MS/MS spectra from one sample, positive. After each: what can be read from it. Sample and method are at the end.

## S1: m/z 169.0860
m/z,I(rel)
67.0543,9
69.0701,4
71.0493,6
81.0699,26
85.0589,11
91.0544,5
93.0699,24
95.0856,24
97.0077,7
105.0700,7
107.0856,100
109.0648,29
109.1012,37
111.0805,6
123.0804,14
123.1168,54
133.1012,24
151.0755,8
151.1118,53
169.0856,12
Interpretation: Ion C9H13O3+, likely [M+H]+ of C9H12O3; structure open. Confidence 0.76. RT = 143 s.
Annotated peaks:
169.0856 = precursor
151.0755 = C9H11O2+ (loss of H2O)
123.0804 = C8H11O+ (loss of CH2O2)
111.0805 = C7H11O+ (loss of C2H2O2)
109.0648 = C7H9O+ (loss of C2H4O2)
107.0856 = C8H11+ (loss of CH2O3)
105.0700 = C8H9+ (loss of CH2O2 + H2O)
95.0856 = C7H11+ (loss of C2H2O3)
93.0699 = C7H9+ (loss of C2H4O3)
91.0544 = C7H7+ (loss of C2H6O3)
81.0699 = C6H9+ (loss of C3H4O3)
71.0493 = C4H7O+ (loss of C5H6O2)
69.0701 = C5H9+
67.0543 = C5H7+

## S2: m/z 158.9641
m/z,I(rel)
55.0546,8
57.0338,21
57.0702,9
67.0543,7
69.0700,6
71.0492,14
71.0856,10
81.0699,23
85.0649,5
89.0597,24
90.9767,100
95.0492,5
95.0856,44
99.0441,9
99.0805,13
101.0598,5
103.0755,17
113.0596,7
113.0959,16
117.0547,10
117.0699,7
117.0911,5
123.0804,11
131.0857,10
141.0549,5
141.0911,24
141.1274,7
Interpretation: Unassigned. RT = 143 s

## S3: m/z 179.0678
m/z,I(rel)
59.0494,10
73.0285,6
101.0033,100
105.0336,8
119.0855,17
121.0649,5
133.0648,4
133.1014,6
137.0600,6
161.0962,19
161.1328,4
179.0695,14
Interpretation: The ion is C8H12NaO3+. This ion alone may not settle the call. Some main peaks are unassigned, so the spectrum may be mixed. RT = 144 s

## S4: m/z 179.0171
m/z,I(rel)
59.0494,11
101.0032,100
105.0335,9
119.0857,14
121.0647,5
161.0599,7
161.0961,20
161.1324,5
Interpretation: No confident match or formula. RT = 144 s

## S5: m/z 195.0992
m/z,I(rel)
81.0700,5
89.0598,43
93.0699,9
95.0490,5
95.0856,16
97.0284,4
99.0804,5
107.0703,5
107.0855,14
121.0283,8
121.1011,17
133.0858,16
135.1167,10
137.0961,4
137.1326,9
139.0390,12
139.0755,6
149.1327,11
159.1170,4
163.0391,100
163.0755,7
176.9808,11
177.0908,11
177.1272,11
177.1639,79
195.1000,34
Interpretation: The ion is C9H16NaO3+. This ion alone may not settle the call. Some main peaks are unassigned, so the spectrum may be mixed. RT = 144 s

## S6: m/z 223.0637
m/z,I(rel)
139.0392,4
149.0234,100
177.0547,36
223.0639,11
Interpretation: Probably not a sample metabolite as such: calcium adduct ion, CaC10H15O3+. Confidence 0.57. RT = 145 s

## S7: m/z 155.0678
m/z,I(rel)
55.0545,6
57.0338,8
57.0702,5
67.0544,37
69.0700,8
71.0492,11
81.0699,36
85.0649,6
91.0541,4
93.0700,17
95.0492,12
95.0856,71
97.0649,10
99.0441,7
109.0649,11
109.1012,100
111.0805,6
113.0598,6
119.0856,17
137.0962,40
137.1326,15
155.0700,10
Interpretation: Ion formula probably C6H12NaO3+. Some main peaks are unassigned, so the spectrum may be mixed. RT = 146 s

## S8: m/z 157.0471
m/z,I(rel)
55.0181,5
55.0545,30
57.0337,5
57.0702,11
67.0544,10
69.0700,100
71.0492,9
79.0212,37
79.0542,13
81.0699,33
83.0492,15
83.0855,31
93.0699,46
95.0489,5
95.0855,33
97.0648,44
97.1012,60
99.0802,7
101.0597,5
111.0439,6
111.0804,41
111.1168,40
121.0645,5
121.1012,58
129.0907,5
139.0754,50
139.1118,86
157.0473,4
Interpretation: Ion formula probably C5H10NaO4+. Some main peaks are unassigned, so the spectrum may be mixed. RT = 146 s

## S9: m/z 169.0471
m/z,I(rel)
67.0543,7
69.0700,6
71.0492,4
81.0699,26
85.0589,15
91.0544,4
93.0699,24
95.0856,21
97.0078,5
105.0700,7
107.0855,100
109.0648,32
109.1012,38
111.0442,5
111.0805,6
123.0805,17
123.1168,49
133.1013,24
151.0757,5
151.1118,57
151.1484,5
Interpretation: Ion formula probably C6H10NaO4+. This scan alone may not settle the call. Some main peaks are unassigned, so the spectrum may be mixed. RT = 147 s

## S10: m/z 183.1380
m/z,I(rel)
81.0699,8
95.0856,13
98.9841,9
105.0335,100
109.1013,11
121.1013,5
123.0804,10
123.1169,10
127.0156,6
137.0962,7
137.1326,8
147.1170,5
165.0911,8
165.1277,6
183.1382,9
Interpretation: Ion C11H19O2+, likely [M+H]+ of C11H18O2; structure open. Some main peaks are unassigned, so the spectrum may be mixed. RT = 147 s

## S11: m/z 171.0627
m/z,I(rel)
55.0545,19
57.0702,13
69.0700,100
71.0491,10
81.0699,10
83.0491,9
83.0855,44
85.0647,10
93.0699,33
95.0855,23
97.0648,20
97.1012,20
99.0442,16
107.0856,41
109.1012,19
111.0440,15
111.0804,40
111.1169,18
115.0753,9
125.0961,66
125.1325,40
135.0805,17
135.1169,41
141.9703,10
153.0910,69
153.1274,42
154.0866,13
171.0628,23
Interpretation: Ion C6H12NaO4+, likely [M+Na]+ of C6H12O4; structure open. Some main peaks are unassigned, so the spectrum may be mixed. RT = 148 s

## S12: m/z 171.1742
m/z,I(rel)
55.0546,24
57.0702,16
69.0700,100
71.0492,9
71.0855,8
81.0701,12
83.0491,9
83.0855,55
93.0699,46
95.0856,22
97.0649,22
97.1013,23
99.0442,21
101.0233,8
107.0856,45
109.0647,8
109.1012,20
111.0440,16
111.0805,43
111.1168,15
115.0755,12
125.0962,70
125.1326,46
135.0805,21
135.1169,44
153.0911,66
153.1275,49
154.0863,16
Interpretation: Ion C11H23O+, likely [M+H]+ of C11H22O; structure open. RT = 148 s

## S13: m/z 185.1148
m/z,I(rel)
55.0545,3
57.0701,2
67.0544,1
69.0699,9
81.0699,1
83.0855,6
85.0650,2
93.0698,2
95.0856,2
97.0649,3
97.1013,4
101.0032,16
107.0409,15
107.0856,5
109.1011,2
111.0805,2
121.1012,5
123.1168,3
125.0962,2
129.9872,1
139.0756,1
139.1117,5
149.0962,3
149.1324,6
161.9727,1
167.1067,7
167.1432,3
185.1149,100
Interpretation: Ion formula probably C8H18NaO3+. RT = 151 s

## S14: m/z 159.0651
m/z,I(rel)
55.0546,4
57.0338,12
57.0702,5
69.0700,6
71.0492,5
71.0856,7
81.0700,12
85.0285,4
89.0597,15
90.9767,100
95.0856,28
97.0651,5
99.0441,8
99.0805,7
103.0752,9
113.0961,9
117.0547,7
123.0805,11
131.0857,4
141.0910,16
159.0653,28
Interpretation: Ion C7H11O4+, likely [M+H]+ of C7H10O4; structure open. Some main peaks are unassigned, so the spectrum may be mixed. RT = 152 s

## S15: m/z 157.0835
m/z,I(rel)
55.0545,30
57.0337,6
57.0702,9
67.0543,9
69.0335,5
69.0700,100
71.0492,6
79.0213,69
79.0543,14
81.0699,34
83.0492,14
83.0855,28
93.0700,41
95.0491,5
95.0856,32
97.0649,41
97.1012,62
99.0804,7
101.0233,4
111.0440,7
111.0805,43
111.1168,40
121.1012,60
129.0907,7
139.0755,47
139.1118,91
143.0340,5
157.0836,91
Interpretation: Ion C6H14NaO3+, likely [M+Na]+ of C6H14O3; structure open. RT = 153 s

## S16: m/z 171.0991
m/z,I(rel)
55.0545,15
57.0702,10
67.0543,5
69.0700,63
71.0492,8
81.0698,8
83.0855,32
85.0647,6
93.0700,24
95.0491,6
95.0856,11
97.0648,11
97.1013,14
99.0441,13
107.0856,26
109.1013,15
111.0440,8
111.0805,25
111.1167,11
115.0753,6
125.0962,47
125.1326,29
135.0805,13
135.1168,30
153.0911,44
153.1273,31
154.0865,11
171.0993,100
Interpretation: By mass alone: 115.0753 C6H11O2+, 111.0440 C6H7O2+, 99.0441 C5H7O2+, 97.0648 C6H9O+, 95.0491 C6H7O+, 57.0702 C4H9+. RT = 153 s

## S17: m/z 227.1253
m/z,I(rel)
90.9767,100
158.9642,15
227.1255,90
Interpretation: The ion is C10H20NaO4+. This ion alone may not settle the call. Some main peaks are unassigned, so the spectrum may be mixed. RT = 154 s

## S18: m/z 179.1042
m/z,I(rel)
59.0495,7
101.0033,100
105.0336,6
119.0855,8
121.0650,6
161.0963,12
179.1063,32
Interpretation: The ion is C9H16NaO2+. This ion alone may not settle the call. Some main peaks are unassigned, so the spectrum may be mixed. RT = 154 s

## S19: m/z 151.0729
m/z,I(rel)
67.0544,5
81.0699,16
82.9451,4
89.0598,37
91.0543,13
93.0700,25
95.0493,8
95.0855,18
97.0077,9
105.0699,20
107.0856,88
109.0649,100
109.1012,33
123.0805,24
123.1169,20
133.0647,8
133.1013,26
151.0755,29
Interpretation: Ion C9H11O2+, likely [M+H]+ of C9H10O2; structure open. Confidence 0.78. RT = 155 s.
Annotated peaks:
151.0755 = precursor
133.0647 = C9H9O+ (loss of H2O)
123.0805 = C8H11O+ (loss of CO)
109.0649 = C7H9O+ (loss of C2H2O)
107.0856 = C8H11+ (loss of CO2)
105.0699 = C8H9+ (loss of CH2O2)
95.0855 = C7H11+ (loss of C2O2)
95.0493 = C6H7O+ (loss of C3H4O)
93.0700 = C7H9+ (loss of C2H2O2)
91.0543 = C7H7+ (loss of C2H4O2)
81.0699 = C6H9+ (loss of C3H2O2)
67.0544 = C5H7+ (loss of C4H4O2)

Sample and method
Listed for the study as a whole: Synechococcus, environmental samples
MS platform: Q Exactive HF
Preparation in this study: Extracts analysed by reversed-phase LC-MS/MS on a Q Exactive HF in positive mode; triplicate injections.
Method: positive mode LC-MS/MS, Q Exactive HF
Material: algae extract
Title: DOM Interlab-LCMS 2021 - Lab24
Tags: InterLab Study, DOM
